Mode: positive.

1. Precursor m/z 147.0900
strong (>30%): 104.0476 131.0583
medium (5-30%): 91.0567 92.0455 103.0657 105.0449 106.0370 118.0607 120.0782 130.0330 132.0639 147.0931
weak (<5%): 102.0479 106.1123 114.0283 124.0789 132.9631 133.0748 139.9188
Losses from the precursor: HCN to 120.0782. No confident formula. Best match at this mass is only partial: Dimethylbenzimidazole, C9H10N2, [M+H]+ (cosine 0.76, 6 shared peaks). Elutes at 6.3 min.

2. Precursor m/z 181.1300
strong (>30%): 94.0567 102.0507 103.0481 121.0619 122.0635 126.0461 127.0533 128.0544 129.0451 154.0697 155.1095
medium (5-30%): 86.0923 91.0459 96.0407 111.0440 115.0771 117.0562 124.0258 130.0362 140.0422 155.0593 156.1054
No confident formula. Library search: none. Elutes at 6.5 min.

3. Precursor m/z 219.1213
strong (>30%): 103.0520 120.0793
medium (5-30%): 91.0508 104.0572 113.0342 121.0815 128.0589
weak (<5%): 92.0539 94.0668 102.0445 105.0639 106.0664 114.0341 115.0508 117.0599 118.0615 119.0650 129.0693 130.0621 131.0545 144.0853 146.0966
Candidate ion formulas, none certain: C10H19O5+ 0.13. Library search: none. Elutes at 7.1 min.

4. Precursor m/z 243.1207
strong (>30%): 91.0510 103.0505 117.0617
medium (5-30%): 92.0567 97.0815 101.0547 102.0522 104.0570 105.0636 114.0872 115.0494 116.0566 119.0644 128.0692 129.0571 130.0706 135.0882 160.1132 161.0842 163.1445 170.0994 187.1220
Low-mass fragments fit 105.0636 C3H9N2O2+. No confident formula. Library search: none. Elutes at 7.5 min.

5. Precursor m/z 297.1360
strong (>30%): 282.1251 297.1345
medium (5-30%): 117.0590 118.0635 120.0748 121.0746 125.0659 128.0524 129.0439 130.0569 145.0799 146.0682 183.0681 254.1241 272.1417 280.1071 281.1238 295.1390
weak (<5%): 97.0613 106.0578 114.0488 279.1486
Losses from the precursor: NH3 to 280.1071. Candidate ion formulas, none certain: C13H21N4O2S+ 0.13. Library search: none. Elutes at 7.7 min.

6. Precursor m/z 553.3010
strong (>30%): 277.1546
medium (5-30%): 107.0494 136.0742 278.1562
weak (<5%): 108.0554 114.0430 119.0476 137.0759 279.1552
Ion formula C30H41N4O6+; adduct and structure open. A better scan would help confirm this. Elutes at 7.8 min.
Peak assignments: m/z 107.0494 C7H7O+ | m/z 136.0742 C8H10NO+

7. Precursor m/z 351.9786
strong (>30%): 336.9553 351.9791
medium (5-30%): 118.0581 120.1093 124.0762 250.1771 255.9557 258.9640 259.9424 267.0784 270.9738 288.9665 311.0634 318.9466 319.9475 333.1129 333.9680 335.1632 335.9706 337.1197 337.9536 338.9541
Losses from the precursor: H2O to 333.9680. No confident formula. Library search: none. Elutes at 7.8 min.

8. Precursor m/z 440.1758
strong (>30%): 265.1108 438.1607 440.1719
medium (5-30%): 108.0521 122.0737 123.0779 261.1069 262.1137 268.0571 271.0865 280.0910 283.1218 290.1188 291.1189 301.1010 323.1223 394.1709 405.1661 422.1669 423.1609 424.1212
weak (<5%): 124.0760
No confident formula. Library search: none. Elutes at 8.1 min.

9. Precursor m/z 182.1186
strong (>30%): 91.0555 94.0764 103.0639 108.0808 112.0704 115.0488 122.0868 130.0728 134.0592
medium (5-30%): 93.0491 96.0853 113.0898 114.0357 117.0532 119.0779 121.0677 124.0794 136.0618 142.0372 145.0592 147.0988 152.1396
Ion C10H16NO2+, likely [M+H]+ of C10H15NO2; structure open. Some main peaks are unassigned, so the spectrum may be mixed. Elutes at 8.1 min.

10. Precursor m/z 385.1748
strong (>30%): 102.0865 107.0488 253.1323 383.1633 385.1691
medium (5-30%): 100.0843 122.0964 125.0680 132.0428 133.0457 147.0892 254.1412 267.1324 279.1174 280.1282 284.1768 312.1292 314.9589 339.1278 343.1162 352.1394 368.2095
Losses from the precursor: C5H8O4 to 253.1323. Low-mass fragments fit 122.0964 C8H12N+. No confident formula. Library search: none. Elutes at 8.1 min.

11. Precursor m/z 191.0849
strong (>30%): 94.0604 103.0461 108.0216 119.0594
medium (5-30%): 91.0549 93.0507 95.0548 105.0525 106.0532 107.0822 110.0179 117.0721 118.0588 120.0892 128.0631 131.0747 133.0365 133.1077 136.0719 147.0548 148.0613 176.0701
Candidate ion formulas, none certain: C7H15N2O2S+ 0.18. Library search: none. Elutes at 8.3 min.

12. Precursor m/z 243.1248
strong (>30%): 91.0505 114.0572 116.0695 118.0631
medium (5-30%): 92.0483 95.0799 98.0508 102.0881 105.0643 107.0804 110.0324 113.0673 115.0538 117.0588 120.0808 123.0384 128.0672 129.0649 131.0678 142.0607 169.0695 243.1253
No confident formula. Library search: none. Elutes at 8.3 min.

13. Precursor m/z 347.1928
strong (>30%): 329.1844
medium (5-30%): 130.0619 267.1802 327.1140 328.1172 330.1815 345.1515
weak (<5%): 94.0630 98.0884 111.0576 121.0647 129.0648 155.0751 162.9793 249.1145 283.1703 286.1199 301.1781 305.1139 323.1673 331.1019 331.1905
Candidate ion formulas, none certain: C19H27N2O4+ 0.17. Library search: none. Elutes at 8.5 min.

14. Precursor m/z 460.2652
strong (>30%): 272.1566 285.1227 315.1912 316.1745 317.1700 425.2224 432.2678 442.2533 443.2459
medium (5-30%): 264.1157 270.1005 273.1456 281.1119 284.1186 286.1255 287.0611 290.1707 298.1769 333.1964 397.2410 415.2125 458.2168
Losses from the precursor: H2O to 442.2533, CO to 432.2678, H2O + NH3 to 425.2224. Candidate ion formulas, none certain: C25H38N3O3S+ 0.08. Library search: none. Elutes at 9.0 min.

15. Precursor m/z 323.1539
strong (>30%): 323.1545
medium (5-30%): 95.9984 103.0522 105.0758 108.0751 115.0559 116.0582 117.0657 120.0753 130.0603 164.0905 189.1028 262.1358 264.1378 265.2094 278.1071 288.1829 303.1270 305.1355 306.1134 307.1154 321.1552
Losses from the precursor: C8H13NO5 to 120.0753. No confident formula. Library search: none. Elutes at 9.1 min.

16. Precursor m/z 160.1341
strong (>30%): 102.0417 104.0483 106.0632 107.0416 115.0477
Best ion formula, uncertain: C8H18NO2+. Some main peaks are unassigned, so the spectrum may be mixed. Elutes at 9.2 min.

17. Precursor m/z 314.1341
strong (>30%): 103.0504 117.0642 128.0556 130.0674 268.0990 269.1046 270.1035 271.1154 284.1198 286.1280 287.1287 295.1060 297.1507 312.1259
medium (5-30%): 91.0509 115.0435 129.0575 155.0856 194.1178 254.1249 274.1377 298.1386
Losses from the precursor: CH2O to 284.1198. No confident formula. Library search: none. Elutes at 9.2 min.

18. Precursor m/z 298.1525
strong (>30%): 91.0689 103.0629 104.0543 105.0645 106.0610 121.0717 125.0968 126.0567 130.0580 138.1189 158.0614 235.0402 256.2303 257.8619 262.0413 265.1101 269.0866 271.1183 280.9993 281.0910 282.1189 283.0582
Best ion formula, uncertain: C17H20N3O2+. Another ion of the same compound would help confirm this. Some main peaks are unassigned, so the spectrum may be mixed. Elutes at 9.5 min.

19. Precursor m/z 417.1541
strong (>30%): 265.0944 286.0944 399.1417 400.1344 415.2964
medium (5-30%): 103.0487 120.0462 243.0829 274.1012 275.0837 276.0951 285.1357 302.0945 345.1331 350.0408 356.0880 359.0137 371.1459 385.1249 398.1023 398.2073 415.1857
Losses from the precursor: H2O to 399.1417, CH4O to 385.1249, CH2O2 to 371.1459. Candidate ion formulas, none certain: C20H22FN4O5+ 0.64. Top candidate: [M+H]+ of C20H21FN4O5. Under C20H22FN4O5+: fragments: 399.1417 C20H20FN4O4+, 385.1249 C19H18FN4O4+, 356.0880 C19H15FNO5+, 274.1012 C19H13FN+, 120.0462 C4H7FNO2+, 103.0487 C3H7N2O2+. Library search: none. Elutes at 9.6 min.

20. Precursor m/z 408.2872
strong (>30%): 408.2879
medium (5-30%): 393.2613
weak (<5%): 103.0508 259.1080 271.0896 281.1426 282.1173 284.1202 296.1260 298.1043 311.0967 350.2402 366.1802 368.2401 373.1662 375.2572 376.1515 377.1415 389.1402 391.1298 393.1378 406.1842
No confident formula. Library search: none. Elutes at 9.7 min.

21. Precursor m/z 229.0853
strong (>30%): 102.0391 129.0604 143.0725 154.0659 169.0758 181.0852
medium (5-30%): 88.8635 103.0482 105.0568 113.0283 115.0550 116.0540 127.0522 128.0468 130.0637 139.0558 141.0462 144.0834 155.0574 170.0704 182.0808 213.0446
No confident formula. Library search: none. Elutes at 9.9 min.

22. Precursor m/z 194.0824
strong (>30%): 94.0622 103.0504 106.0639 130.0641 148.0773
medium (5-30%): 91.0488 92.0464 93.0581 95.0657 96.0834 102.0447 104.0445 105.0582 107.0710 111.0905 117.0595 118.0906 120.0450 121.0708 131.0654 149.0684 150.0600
Ion C10H12NO3+, likely [M+H]+ of C10H11NO3; structure open. Elutes at 10.0 min.

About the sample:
Species: Bacteria (unidentified marine isolate)
MS platform: micrOTOF-Q II
Preparation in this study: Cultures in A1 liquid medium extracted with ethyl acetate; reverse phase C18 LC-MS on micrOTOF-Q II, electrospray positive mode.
Material: bacterial culture extract
Method: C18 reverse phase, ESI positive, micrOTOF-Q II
Extract: ethyl acetate
Insecticidal activity class: C
Medium: A1 liquid medium
Dataset: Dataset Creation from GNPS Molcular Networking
